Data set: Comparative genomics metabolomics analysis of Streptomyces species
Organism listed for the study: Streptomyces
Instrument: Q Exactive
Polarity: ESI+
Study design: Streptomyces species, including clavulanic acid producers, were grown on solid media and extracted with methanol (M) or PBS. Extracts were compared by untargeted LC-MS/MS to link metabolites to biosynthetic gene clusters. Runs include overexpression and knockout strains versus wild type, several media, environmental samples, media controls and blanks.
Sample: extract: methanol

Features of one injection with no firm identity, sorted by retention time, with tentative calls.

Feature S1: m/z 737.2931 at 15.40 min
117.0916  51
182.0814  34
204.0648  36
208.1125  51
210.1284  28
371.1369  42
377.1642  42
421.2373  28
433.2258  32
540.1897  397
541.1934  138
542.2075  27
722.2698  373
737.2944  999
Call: Small ions: 117.0916 C6H13O2+. Candidate ion formulas, none certain: C39H49N2O8S2+ (score 0.35, explains 89%).

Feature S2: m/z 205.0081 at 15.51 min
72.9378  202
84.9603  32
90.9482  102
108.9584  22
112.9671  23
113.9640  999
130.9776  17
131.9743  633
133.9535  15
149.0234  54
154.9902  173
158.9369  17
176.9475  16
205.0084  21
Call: Reads as inorganic or metal-containing ion. Estimated probability 0.80.

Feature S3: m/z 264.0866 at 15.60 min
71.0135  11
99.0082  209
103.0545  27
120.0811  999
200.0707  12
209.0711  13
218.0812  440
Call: [M+H]+ of C13H13NO5, probably O=C(O)C=CC(=O)NC(Cc1ccccc1)C(=O)O. Estimated probability 0.77.
Peak formulas, by exact mass: m/z 99.0082 C4H3O3+; m/z 120.0811 C8H10N+ phenylalanine immonium; m/z 218.0812 C12H12NO3+ (CH2O2 lost)
Candidates for C13H13NO5 [M+H]+, with the chance of each: O=C(O)C=CC(=O)NC(Cc1ccccc1)C(=O)O (77%); none of these (23%)
